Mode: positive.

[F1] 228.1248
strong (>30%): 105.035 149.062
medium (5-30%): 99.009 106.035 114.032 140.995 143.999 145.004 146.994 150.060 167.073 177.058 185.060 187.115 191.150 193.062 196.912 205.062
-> Ion formula C11H18NO4+; adduct and structure open. This scan alone may not settle the call. Some main peaks are unassigned, so the spectrum may be mixed. It comes off at 1.0 min.

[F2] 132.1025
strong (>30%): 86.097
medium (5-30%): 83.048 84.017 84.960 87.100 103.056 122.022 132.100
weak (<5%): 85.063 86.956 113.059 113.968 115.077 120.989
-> Neutral losses: CH2O2 to 86.097. [M+H]+ of C6H13NO2; a weak lead is Leucine, CC(C)CC(N)C(=O)O or something close to it. Likely class: Carboxylic acids and derivatives. It comes off at 1.0 min.
Ranked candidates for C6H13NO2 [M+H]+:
- Leucine, CC(C)CC(N)C(=O)O: 0.58
- Isoleucine, CCC(C)C(N)C(=O)O: 0.05
- other: 0.37

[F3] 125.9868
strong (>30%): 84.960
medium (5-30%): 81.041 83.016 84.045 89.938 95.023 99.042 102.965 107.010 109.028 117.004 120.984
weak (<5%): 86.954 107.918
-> Likely inorganic or metal-containing ion. It comes off at 1.0 min.

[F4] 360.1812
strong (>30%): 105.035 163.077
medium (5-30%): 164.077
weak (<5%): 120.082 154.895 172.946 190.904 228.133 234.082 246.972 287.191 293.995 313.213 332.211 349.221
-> Ion formula C20H26NO5+; adduct and structure open. This scan alone may not settle the call. It comes off at 1.0 min.

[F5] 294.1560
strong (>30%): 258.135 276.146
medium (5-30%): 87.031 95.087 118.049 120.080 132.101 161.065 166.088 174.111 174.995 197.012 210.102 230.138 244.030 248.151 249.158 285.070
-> Neutral losses: H2O to 276.146, 2 H2O to 258.135, CH2O2 to 248.151. Likely formula C12H23NO7 ([M+H]+, ion C12H24NO7+). This scan alone may not settle the call. It comes off at 1.1 min.

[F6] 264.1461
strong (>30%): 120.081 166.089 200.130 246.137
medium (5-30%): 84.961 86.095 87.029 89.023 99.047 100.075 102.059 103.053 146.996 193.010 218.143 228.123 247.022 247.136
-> Neutral losses: H2O to 246.137, CH2O2 + H2O to 200.130. Ion formula C11H22NO6+; adduct and structure open. This scan alone may not settle the call. It comes off at 1.1 min.

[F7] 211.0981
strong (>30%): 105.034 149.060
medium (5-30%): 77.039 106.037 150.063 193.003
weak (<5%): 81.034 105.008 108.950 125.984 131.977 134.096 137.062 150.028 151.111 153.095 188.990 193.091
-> Likely 2-(2-Hydroxyethoxy)ethyl benzoate, O=C(OCCOCCO)c1ccccc1 (C11H14O4, [M+H]+). This scan alone may not settle the call. It comes off at 1.2 min.
Ranked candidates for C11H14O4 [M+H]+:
- 2-(2-Hydroxyethoxy)ethyl benzoate, O=C(OCCOCCO)c1ccccc1: 0.77
- other: 0.23

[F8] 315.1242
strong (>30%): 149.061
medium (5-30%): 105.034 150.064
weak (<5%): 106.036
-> Likely Diethylene glycol dibenzoate, O=C(OCCOCCOC(=O)c1ccccc1)c1ccccc1 (C18H18O5, [M+H]+). This scan alone may not settle the call. It comes off at 1.2 min.
Ranked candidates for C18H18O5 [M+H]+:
- Diethylene glycol dibenzoate, O=C(OCCOCCOC(=O)c1ccccc1)c1ccccc1: 0.87
- other: 0.13

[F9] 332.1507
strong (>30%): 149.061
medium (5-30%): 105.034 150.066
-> Diethylene glycol dibenzoate, O=C(OCCOCCOC(=O)c1ccccc1)c1ccccc1; C18H18O5, [M+NH4]+. No standard was run. Likely class: Benzene and substituted derivatives. This scan alone may not settle the call. It comes off at 1.2 min.
Ranked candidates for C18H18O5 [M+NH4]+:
- Diethylene glycol dibenzoate, O=C(OCCOCCOC(=O)c1ccccc1)c1ccccc1: 0.91
- other: 0.09

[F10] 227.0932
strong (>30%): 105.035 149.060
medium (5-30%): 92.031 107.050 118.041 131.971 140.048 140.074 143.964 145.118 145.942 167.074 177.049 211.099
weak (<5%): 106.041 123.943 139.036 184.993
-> Best ion formula, uncertain: C11H15O5+. It comes off at 1.2 min.

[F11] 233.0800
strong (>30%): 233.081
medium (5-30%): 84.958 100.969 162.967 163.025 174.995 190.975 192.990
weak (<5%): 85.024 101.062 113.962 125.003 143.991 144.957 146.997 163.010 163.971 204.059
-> Ion formula C11H14NaO4+; adduct and structure open. Another ion of the same compound would help confirm this. It comes off at 1.2 min.

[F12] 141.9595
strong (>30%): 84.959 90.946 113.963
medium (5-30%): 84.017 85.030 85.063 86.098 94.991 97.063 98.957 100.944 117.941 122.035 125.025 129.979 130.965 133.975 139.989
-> Likely inorganic or metal-containing ion. It comes off at 1.3 min.

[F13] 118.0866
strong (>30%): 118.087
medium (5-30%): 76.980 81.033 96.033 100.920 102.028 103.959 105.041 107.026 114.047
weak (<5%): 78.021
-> Best ion formula, uncertain: C5H12NO2+. It comes off at 1.3 min.

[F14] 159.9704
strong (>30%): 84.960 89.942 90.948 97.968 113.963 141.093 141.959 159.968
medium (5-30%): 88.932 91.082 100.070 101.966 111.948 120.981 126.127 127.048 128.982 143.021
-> Likely inorganic or metal-containing ion. It comes off at 1.3 min.

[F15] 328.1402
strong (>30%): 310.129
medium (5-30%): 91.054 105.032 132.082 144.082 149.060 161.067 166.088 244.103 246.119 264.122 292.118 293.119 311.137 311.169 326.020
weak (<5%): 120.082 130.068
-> Neutral losses: H2O to 310.129, 2 H2O to 292.118. Likely formula C15H21NO7 ([M+H]+, ion C15H22NO7+). It comes off at 1.3 min.
Ranked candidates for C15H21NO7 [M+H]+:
- O=CC(NC(Cc1ccccc1)C(=O)O)C(O)C(O)C(O)CO: 0.15
- other: 0.85

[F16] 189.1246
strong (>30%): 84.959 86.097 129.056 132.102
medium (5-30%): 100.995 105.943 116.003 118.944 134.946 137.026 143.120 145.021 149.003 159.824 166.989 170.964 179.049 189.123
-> Neutral losses: CH2O2 to 143.120. Likely formula C8H16N2O3 ([M+H]+, ion C8H17N2O3+). Some main peaks are unassigned, so the spectrum may be mixed. It comes off at 1.4 min.

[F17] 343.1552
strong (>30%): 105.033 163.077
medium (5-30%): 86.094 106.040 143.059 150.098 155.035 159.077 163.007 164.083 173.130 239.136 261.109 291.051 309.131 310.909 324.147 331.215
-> Peaks explained: 163.077 C10H11O2+, 155.035 C7H7O4+. Ion formula C20H23O5+; adduct and structure open. It comes off at 1.4 min.

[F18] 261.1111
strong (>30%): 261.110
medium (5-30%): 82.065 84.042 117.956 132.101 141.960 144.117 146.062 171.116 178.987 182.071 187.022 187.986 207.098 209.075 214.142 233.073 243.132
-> Best ion formula, uncertain: C13H18NaO4+. Another ion of the same compound would help confirm this. It comes off at 1.4 min.

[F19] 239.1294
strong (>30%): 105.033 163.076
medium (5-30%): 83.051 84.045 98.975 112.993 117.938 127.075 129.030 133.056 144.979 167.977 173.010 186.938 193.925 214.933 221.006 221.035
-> Ion formula C13H19O4+; adduct and structure open. This scan alone may not settle the call. Some main peaks are unassigned, so the spectrum may be mixed. It comes off at 1.5 min.

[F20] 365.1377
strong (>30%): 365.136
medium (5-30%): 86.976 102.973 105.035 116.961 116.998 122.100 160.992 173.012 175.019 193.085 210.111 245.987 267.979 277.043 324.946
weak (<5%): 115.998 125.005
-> Ion formula C20H22NaO5+; adduct and structure open. Another ion of the same compound would help confirm this. It comes off at 1.5 min.

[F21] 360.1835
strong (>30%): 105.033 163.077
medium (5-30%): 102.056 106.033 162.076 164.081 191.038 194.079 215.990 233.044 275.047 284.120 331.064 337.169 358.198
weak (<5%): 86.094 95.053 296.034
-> Ion formula C20H26NO5+; adduct and structure open. This scan alone may not settle the call. It comes off at 1.5 min.

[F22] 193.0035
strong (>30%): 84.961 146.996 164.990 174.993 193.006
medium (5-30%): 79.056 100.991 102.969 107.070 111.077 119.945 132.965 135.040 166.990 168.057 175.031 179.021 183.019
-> Neutral losses: H2O to 174.993. It comes off at 1.5 min.

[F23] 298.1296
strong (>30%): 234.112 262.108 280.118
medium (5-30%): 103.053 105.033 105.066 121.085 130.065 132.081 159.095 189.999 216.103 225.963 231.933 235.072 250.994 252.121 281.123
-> Neutral losses: 2 H2O to 262.108. Ion formula C14H20NO6+; adduct and structure open. It comes off at 1.6 min.

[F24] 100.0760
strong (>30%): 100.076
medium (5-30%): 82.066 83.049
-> Neutral losses: NH3 to 83.049, H2O to 82.066. Ion formula C5H10NO+; adduct and structure open. This scan alone may not settle the call. It comes off at 1.6 min.
Ranked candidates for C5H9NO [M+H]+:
- 2-aminopent-1-en-3-one, C=C(N)C(=O)CC: 0.10
- 2-imino-3-methylbutanal, CC(C)C(=N)C=O: 0.06
- 4-aminopent-3-en-2-one, CC(=O)C=C(C)N: 0.06
- other: 0.78

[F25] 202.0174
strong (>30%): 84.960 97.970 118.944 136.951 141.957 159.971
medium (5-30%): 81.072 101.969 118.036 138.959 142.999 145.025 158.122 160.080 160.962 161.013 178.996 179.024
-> Neutral losses: C3H6 to 159.971. It comes off at 1.6 min.

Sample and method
Species: Homo sapiens
Instrument: maXis
Recent antibiotic use: <1 week
Extract: ethanol extraction
Material: stool
Study: CMI - UVA Fecal Metabolomics 10.11.2018
